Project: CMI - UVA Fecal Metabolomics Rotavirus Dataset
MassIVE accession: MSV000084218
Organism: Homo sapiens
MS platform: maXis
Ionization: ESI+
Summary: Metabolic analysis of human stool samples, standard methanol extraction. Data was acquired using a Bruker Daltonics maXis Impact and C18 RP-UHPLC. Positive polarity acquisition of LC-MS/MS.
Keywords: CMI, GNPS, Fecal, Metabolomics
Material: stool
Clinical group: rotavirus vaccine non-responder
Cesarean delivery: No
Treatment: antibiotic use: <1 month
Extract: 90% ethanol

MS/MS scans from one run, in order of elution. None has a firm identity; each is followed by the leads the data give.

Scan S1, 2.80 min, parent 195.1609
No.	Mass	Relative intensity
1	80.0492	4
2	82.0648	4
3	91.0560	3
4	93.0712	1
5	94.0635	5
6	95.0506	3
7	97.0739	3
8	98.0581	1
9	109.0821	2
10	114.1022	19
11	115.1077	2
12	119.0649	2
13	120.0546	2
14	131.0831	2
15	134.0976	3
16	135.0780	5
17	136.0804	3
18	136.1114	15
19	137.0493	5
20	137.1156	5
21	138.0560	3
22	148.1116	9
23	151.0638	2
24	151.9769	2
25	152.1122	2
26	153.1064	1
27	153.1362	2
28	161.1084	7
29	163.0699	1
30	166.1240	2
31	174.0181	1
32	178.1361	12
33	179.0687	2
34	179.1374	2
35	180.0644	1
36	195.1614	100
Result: Likely formula C10H18N4 ([M+H]+, ion C10H19N4+).

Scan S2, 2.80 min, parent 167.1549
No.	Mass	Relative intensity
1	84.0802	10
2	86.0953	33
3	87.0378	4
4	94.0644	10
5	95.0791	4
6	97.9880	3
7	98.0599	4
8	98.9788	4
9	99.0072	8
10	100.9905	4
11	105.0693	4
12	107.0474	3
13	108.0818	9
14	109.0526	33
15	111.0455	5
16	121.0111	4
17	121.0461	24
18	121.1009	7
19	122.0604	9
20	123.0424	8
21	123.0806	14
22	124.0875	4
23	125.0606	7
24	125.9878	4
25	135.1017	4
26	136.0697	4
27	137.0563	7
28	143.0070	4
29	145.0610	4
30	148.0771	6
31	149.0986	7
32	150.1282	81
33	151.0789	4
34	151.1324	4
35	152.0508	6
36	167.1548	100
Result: Mass differences fit NH3 to 150.1282, C3H9N to 108.0818. Ion formula C10H19N2+; adduct and structure open.

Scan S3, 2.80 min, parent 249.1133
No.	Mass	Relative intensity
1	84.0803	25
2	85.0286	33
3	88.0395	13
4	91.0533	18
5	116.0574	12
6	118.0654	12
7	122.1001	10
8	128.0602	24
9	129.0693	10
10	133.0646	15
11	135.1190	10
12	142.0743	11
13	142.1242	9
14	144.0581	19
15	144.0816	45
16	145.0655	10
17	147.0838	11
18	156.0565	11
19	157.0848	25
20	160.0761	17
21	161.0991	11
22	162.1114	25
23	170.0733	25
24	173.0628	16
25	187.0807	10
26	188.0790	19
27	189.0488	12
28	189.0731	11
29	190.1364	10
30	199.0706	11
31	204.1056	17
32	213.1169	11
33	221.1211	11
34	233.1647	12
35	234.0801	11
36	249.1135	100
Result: Small ions: 88.0395 C3H6NO2+, 85.0286 C4H5O2+, 84.0803 C5H10N+. Possible markers: 84.0803 (lysine or pipecolate immonium).

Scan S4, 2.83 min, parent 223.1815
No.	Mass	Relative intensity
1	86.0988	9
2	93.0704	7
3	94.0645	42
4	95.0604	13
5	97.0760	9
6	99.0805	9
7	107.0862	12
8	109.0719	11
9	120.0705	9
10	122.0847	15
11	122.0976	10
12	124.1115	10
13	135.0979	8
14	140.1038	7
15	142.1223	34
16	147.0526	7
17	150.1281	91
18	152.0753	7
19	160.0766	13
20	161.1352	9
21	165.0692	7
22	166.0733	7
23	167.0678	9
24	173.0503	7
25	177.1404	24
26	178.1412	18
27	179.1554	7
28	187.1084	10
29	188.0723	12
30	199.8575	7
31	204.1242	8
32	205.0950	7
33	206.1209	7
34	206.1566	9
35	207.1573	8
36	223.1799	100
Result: Small ions: 150.1281 C10H16N+, 124.1115 C8H14N+, 107.0862 C8H11+, 99.0805 C6H11O+, 97.0760 C5H9N2+, 95.0604 C5H7N2+, 94.0645 C6H8N+, 93.0704 C7H9+. Candidate ion formulas, none certain: C13H23N2O+ 0.63. If right, neutral C13H22N2O, [M+H]+.

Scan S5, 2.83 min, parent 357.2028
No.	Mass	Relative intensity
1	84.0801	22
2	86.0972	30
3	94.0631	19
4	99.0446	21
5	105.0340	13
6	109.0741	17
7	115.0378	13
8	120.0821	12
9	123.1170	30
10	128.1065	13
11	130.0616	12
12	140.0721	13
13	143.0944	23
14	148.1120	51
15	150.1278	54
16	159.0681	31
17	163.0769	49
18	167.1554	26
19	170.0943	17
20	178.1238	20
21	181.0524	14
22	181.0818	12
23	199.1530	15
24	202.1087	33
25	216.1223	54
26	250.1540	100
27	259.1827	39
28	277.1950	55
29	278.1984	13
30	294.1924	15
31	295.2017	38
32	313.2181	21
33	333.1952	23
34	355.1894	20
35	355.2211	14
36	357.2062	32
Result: Small ions: 150.1278 C10H16N+, 148.1120 C10H14N+, 123.1170 C9H15+, 99.0446 C5H7O2+.

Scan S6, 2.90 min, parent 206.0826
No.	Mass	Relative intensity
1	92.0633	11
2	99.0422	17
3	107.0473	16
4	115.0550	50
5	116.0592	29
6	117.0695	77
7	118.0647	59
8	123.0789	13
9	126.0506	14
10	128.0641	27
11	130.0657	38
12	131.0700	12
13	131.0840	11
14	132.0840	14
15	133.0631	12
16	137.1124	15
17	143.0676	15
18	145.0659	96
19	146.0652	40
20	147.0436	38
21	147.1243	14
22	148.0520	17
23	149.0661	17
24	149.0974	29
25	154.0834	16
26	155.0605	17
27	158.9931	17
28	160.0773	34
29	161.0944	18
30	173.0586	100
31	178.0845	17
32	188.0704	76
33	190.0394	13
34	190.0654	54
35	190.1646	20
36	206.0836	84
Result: Mass differences fit CH2O2 to 160.0773. Small ions: 130.0657 C9H8N+, 118.0647 C8H8N+, 117.0695 C9H9+. Possible markers: 130.0657 (indole methylene).

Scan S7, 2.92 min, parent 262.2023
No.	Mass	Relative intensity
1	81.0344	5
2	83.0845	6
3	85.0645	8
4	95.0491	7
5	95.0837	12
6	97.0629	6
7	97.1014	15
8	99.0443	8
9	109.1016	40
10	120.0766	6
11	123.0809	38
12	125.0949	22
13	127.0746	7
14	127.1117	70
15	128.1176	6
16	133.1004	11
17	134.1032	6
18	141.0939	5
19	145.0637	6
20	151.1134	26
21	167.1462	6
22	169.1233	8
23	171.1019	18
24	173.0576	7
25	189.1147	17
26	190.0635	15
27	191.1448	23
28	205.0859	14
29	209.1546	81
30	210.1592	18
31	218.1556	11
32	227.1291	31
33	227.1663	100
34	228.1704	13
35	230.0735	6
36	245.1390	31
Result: Ion formula C13H28NO4+; adduct and structure open. A better scan would help confirm this.

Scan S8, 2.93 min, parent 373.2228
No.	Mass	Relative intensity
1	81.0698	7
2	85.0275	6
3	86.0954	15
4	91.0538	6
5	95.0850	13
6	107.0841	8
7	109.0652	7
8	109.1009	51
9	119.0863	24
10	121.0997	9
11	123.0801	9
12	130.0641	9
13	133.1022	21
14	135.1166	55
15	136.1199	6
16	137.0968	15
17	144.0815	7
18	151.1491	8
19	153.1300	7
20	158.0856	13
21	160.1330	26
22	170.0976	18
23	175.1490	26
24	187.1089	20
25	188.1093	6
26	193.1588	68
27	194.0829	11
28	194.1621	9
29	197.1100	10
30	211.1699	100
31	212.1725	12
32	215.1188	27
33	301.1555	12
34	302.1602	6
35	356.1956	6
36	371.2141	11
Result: Mass differences fit C6H10O5 to 211.1699, C6H12O6 to 193.1588. Small ions: 160.1330 C8H18NO2+, 137.0968 C9H13O+, 135.1166 C10H15+, 123.0801 C8H11O+, 109.1009 C8H13+, 109.0652 C7H9O+, 95.0850 C7H11+, 81.0698 C6H9+. Candidate ion formulas, none certain: C20H29N4O3+ 0.32.

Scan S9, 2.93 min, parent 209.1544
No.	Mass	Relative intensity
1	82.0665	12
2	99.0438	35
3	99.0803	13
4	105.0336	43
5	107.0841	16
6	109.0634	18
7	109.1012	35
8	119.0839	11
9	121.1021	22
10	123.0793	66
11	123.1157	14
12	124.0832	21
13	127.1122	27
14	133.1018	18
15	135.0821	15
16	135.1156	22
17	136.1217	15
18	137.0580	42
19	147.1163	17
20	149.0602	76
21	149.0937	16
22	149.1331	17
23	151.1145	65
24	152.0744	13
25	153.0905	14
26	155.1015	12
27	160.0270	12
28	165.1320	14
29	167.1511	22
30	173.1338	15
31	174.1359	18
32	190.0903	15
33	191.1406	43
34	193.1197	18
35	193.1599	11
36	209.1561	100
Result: Mass differences fit 2 H2O to 173.1338, C4H8 to 153.0905, C2H4O2 to 149.1331. Small ions: 149.1331 C11H17+, 147.1163 C11H15+, 133.1018 C10H13+, 127.1122 C8H15O+, 109.1012 C8H13+, 99.0803 C6H11O+, 99.0438 C5H7O2+.

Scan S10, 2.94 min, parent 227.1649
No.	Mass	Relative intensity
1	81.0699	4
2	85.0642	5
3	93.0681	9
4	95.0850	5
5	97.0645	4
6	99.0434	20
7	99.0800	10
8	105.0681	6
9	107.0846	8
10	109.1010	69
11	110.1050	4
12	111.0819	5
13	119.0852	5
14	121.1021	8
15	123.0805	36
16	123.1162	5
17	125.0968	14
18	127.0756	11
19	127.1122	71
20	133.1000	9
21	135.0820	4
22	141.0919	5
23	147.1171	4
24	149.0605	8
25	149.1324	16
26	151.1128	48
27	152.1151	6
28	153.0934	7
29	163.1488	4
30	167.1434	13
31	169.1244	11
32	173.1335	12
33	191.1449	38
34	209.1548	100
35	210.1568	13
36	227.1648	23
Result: Mass differences fit H2O to 209.1548, 3 H2O to 173.1335, C2H4O2 to 167.1434. Likely formula C13H22O3 ([M+H]+, ion C13H23O3+). A better scan would help confirm this. Confidence 0.90.

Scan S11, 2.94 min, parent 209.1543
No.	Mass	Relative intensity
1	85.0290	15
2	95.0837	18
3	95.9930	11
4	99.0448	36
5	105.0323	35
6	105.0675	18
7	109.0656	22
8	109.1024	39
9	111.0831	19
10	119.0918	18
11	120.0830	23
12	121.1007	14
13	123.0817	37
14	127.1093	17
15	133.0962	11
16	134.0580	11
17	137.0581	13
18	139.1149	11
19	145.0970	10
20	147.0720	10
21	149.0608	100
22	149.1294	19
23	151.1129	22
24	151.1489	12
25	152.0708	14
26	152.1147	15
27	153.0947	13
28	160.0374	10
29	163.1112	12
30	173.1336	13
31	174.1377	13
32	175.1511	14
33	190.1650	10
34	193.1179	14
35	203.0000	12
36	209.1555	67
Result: Mass differences fit 2 H2O to 173.1336, C2H6O to 163.1112. Small ions: 121.1007 C9H13+, 85.0290 C4H5O2+.

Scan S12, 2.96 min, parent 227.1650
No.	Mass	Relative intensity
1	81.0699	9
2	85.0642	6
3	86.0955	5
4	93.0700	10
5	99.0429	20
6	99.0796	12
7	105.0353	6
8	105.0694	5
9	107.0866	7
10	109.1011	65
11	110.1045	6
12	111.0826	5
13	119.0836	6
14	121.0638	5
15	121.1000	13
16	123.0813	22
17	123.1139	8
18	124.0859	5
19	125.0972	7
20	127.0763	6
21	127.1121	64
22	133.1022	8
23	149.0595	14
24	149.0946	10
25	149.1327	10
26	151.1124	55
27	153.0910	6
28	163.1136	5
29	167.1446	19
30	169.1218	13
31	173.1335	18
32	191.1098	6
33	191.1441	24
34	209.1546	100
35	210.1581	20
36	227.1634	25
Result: Mass differences fit H2O to 209.1546, 2 H2O to 191.1441, 3 H2O to 173.1335. Likely formula C13H22O3 ([M+H]+, ion C13H23O3+). A better scan would help confirm this. Confidence 0.88.

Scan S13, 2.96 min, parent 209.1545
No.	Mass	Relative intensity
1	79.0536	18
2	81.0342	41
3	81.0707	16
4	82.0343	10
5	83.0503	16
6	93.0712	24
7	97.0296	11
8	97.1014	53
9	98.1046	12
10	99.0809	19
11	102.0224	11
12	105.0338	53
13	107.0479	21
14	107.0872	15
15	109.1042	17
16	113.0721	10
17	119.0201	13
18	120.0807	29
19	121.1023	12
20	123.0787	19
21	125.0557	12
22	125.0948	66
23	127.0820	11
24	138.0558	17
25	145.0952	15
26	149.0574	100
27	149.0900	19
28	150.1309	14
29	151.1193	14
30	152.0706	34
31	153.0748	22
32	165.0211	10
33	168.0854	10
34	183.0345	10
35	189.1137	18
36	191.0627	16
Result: Small ions: 99.0809 C6H11O+, 97.1014 C7H13+, 79.0536 C6H7+.

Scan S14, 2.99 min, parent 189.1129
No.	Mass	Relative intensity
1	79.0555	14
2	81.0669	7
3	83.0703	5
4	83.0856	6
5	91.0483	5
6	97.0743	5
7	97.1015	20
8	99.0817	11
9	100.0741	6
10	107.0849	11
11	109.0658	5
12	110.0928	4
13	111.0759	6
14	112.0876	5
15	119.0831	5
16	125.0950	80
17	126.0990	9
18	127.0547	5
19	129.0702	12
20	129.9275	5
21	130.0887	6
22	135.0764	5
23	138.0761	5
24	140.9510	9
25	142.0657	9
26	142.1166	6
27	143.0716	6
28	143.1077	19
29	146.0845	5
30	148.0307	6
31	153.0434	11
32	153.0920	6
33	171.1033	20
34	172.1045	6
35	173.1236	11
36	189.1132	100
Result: Mass differences fit CH2O2 to 143.1077. Ion formula C9H17O4+; adduct and structure open.

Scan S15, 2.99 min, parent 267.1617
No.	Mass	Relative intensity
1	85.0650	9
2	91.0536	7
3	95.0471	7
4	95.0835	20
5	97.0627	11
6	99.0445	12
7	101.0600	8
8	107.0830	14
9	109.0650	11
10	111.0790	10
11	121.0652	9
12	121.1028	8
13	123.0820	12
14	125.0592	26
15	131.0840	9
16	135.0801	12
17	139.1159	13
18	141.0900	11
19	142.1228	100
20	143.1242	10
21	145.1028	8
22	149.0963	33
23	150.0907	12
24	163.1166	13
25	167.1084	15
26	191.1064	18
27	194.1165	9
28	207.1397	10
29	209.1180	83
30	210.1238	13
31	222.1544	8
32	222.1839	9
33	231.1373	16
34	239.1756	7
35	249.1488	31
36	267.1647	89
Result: Small ions: 91.0536 C7H7+.

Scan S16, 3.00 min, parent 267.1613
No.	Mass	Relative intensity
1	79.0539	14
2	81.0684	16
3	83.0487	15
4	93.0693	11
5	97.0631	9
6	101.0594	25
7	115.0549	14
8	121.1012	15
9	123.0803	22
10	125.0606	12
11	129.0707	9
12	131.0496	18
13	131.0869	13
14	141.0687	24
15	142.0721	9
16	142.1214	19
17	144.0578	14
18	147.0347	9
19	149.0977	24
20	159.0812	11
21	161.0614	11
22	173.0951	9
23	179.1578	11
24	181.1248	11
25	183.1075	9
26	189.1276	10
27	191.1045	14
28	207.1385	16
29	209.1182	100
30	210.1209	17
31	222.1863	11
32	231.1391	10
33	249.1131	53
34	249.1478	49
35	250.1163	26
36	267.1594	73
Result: Small ions: 121.1012 C9H13+, 93.0693 C7H9+, 79.0539 C6H7+.
